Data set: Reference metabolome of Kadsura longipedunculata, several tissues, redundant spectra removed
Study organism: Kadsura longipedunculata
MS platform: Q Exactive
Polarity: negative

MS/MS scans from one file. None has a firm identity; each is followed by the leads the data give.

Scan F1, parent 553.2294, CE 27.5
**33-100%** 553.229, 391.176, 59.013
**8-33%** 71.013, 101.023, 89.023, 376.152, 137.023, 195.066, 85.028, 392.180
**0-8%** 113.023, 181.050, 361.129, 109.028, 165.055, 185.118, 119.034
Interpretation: Precursor loses C6H10O5 to 391.176. Formula candidates: C28H33N4O8-, score 0.08. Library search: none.

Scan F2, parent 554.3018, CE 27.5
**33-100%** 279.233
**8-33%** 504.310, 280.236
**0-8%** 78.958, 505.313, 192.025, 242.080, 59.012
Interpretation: Likely the lipid LPC 18:2 (C26H50NO7P, [M+Cl]-).
Peak assignments: 279.233 C18H31O2-

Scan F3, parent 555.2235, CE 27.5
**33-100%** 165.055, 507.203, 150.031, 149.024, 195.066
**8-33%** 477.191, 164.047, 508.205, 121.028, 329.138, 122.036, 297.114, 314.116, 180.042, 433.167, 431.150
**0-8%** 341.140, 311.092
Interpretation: [M-H]- of C30H36O10; a weak lead is COc1cc(C(O)C(CO)Oc2ccc(C3Oc4c(OC)cc(CCCO)cc4C3CO)cc2OC)ccc1O or something close to it.
Ranked candidates for C30H36O10 [M-H]-: COc1cc(C(O)C(CO)Oc2ccc(C3Oc4c(OC)cc(CCCO)cc4C3CO)cc2OC)ccc1O (33%); COc1cc(CC2COC(c3ccc(OC(CO)C(O)c4ccc(O)c(OC)c4)c(OC)c3)C2CO)ccc1O (9%); COc1cc(C(O)C(CO)Oc2ccc(C3c4cc(O)c(OC)cc4CC(CO)C3CO)cc2OC)ccc1O (4%); other (54%)
Peak assignments: 122.036 C7H6O2-•; 149.024 C8H5O3-; 150.031 C8H6O3-•; 164.047 C9H8O3-•; 165.055 C9H9O3-; 195.066 C10H11O4-; 297.114 C18H17O4-; 311.092 C18H15O5-; 341.140 C20H21O5-; 433.167 C26H25O6-; 477.191 C28H29O7- loss of C2H6O3; 507.203 C29H31O8- loss of CH4O2

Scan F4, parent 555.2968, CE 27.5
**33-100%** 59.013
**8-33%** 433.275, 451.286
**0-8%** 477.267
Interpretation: Formula candidates: C33H39N4O4-, score 0.25. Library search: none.

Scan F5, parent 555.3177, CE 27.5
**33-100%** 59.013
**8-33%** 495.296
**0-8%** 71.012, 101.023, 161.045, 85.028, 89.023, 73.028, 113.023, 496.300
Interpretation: Precursor loses C2H4O2 to 495.296. Formula candidates: C30H43N4O6-, score 0.09. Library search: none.

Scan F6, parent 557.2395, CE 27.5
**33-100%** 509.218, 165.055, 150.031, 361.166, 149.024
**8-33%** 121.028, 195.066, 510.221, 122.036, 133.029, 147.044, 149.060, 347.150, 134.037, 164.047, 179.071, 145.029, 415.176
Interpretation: Small ions: 122.036 C5H4N3O-. Formula candidates: C31H33N4O6-, score 0.24. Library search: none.

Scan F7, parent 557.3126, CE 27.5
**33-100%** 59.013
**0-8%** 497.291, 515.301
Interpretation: Tentative composition C33H41N4O4-.
Peak assignments: 497.291 C31H37N4O2- loss of C2H4O2

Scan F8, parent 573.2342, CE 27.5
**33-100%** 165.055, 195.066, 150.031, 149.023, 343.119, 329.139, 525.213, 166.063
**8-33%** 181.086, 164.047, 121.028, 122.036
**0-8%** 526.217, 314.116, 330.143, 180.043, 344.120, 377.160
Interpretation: Small ions: 150.031 C6H4N3O2-, 122.036 C5H4N3O-. No formula scored well. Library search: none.

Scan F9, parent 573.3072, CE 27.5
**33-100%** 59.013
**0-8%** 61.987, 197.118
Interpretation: Formula candidates: C33H41N4O5-, score 0.09. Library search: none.

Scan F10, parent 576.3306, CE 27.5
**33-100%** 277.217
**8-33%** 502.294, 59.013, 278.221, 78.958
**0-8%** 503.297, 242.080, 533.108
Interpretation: Ion C28H51NO9P-, likely [M+CH3COO]- of C26H48NO7P; structure open. Class: Glycerophospholipids.
Peak assignments: 242.080 C7H17NO6P-; 277.217 C18H29O2-; 502.294 C25H45NO7P- loss of C3H6O2

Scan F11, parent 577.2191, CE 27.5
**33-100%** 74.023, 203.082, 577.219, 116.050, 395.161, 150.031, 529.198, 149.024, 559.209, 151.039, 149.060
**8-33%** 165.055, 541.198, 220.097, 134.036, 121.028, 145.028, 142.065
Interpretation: Precursor loses H2O to 559.209, 2 H2O to 541.198. Small ions: 150.031 C6H4N3O2-. No formula scored well. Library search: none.

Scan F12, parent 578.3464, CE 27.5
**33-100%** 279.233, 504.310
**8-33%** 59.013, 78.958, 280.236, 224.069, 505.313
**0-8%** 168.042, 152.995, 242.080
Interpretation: Tentatively the lipid LPC 18:2 (C26H50NO7P, [M+CH3COO]-).
Peak assignments: 224.069 C7H15NO5P-; 279.233 C18H31O2-; 504.310 C25H47NO7P- loss of C3H6O2

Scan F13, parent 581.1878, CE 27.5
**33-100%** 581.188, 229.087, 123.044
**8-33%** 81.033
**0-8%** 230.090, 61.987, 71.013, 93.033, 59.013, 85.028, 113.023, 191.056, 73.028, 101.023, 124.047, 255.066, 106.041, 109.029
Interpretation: Ion C27H33O14-, likely [M-H]- of C27H34O14; structure open.

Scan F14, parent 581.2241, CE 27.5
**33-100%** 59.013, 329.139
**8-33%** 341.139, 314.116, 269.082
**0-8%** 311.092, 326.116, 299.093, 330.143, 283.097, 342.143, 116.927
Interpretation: Tentative composition C28H37O13-.

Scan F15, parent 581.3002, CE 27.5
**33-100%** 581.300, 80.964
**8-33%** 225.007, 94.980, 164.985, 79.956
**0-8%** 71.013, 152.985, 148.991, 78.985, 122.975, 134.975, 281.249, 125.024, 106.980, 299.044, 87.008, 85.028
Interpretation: Tentative composition C27H49O11S-. The call may need more than this one scan.
